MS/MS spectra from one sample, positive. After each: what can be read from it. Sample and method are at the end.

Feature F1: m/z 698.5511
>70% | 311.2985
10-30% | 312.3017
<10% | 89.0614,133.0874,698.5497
Tentative composition C36H76NO11+. This scan alone may not settle the call. It comes off at 9.0 min.
Peak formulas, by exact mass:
133.0874 = C6H13O3+
311.2985 = C20H39O2+
698.5497 = C36H76NO11+ precursor
Chance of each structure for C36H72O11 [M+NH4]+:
CCCCCCCCCCCCCCCCCC(=O)OCCOCCOCCOCCOCCOCCOCCOCCOCCO: 0.37
something else: 0.63

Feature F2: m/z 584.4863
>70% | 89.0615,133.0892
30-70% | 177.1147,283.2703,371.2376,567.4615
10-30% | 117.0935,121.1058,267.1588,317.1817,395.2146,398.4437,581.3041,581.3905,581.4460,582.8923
Neutral losses: NH3 to 567.4615. By mass alone: 89.0615 C4H9O2+. It comes off at 8.1 min.

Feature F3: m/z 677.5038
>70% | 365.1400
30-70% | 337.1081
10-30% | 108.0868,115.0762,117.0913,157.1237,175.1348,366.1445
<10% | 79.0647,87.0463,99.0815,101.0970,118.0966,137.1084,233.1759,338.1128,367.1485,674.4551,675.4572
Tentative composition C37H70N2NaO7+. This scan alone may not settle the call. It comes off at 9.1 min.

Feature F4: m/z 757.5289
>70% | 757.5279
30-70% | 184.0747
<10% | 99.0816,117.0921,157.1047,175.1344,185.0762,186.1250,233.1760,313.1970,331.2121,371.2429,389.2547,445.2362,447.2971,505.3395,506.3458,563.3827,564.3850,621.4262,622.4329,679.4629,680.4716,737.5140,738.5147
Tentative composition C42H75N2NaO6P+. This ion alone may not settle the call. It comes off at 9.4 min.
Peak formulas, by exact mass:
117.0921 = C6H13O2+
186.1250 = C11H17NNa+
757.5279 = C42H75N2NaO6P+ precursor

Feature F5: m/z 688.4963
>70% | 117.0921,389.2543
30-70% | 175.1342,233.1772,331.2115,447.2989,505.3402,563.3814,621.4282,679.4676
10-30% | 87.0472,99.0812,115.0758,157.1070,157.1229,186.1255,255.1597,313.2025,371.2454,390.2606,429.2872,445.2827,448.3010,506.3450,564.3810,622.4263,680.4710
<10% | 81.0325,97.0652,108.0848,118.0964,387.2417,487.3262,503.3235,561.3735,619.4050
Tentative composition C37H70NO10+. This ion alone may not settle the call. It comes off at 9.0 min.
Peak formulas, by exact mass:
81.0325 = C5H5O+
97.0652 = C6H9O+
99.0812 = C6H11O+
115.0758 = C6H11O2+
117.0921 = C6H13O2+
157.1229 = C9H17O2+
175.1342 = C9H19O3+
233.1772 = C12H25O4+
255.1597 = C14H23O4+
313.2025 = C17H29O5+
331.2115 = C17H31O6+
371.2454 = C20H35O6+
387.2417 = C20H35O7+
389.2543 = C20H37O7+
429.2872 = C23H41O7+
445.2827 = C23H41O8+
447.2989 = C23H43O8+
487.3262 = C26H47O8+
503.3235 = C26H47O9+
505.3402 = C26H49O9+
563.3814 = C29H55O10+
564.3810 = C28H54NO10+
622.4263 = C35H60NO8+ (loss of C2H10O2)

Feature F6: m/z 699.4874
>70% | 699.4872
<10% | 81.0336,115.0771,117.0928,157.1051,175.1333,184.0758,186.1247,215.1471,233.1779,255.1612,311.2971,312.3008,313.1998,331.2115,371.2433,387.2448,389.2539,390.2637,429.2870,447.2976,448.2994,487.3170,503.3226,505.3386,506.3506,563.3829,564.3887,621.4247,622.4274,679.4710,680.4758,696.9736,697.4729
By mass alone: 117.0928 C6H13O2+, 115.0771 C6H11O2+. It comes off at 9.0 min.

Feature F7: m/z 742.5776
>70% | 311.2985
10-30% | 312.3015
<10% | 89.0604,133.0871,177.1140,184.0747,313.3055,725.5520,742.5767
Tentative composition C38H80NO12+. This scan alone may not settle the call. It comes off at 9.0 min.
Peak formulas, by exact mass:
133.0871 = C6H13O3+
311.2985 = C20H39O2+
742.5767 = C38H80NO12+ precursor
Chance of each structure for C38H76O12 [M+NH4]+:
CCCCCCCCCCCCCCCCCC(=O)OCCOCCOCCOCCOCCOCCOCCOCCOCCOCCO: 0.30
something else: 0.70

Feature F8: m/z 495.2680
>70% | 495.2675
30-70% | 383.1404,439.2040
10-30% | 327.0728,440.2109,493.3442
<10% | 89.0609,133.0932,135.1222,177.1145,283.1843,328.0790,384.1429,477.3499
Tentatively tris(4-tert-butylphenyl) phosphate, CC(C)(C)c1ccc(OP(=O)(Oc2ccc(C(C)(C)C)cc2)Oc2ccc(C(C)(C)C)cc2)cc1 (C30H39O4P, [M+H]+). Likely class: Organic phosphoric acids and derivatives. It comes off at 8.0 min.
Peak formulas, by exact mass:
383.1404 = C22H24O4P+
439.2040 = C26H32O4P+ (loss of C4H8)
495.2675 = C30H40O4P+ precursor
Chance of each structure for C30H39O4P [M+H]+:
tris(4-tert-butylphenyl) phosphate, CC(C)(C)c1ccc(OP(=O)(Oc2ccc(C(C)(C)C)cc2)Oc2ccc(C(C)(C)C)cc2)cc1: 0.64
Tris(tert-butylphenyl) phosphate, CC(C)(C)c1ccccc1OP(=O)(Oc1ccccc1C(C)(C)C)Oc1ccccc1C(C)(C)C: 0.04
tris(3-tert-butylphenyl) phosphate, CC(C)(C)c1cccc(OP(=O)(Oc2cccc(C(C)(C)C)c2)Oc2cccc(C(C)(C)C)c2)c1: 0.03
something else: 0.29

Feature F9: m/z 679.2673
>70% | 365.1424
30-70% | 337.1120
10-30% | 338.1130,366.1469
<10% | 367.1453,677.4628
Ranked ion formulas (unconfirmed): C33H43O15+ (score 0.09, explains 92%). It comes off at 8.2 min.

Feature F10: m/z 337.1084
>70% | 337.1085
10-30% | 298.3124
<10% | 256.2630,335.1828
Tentative composition C18H18NaO5+. This scan alone may not settle the call. It comes off at 9.1 min.

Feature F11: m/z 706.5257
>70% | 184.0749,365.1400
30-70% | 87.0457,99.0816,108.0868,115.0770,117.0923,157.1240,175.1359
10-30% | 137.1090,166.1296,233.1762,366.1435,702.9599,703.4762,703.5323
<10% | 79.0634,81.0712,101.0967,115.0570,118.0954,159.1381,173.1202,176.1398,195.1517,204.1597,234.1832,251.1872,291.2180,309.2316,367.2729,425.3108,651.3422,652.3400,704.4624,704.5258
By mass alone: 137.1090 C8H13N2+, 87.0457 C4H7O2+. It comes off at 9.2 min.

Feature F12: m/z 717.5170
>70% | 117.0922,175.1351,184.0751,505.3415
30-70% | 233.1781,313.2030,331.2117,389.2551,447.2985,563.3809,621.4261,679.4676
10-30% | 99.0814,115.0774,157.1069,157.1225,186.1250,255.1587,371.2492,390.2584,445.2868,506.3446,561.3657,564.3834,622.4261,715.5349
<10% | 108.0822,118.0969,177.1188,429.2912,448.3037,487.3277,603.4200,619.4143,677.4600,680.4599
By mass alone: 115.0774 C6H11O2+, 108.0822 C7H10N+. Ranked ion formulas (unconfirmed): C40H69N4O7+ (score 0.11, explains 92%). It comes off at 9.2 min.

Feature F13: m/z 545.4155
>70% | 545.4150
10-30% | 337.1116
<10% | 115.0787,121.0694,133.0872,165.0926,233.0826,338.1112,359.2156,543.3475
Tentative composition C32H58NaO5+. This ion alone may not settle the call. It comes off at 8.0 min.

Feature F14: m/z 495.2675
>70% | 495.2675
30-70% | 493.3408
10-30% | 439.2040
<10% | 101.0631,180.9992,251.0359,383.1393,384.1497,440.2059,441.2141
Ion formula C30H40O4P+; adduct and structure open. This scan alone may not settle the call. It comes off at 8.1 min.

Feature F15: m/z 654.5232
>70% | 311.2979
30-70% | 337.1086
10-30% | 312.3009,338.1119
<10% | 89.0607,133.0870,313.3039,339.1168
Tentative composition C34H72NO10+. This scan alone may not settle the call. It comes off at 9.0 min.

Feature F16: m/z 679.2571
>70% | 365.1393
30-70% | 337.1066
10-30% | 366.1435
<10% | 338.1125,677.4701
Ranked ion formulas (unconfirmed): C33H43O15+ (score 0.28, explains 94%). It comes off at 9.4 min.

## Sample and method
Organism or sample type: Homo sapiens
MS platform: maXis
Preparation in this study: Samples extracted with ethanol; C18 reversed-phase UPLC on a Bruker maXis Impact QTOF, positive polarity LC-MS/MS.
Material: feces
Clinical group: healthy late preterm infant
Method: C18 RP-UPLC maXis Impact positive mode
Keywords: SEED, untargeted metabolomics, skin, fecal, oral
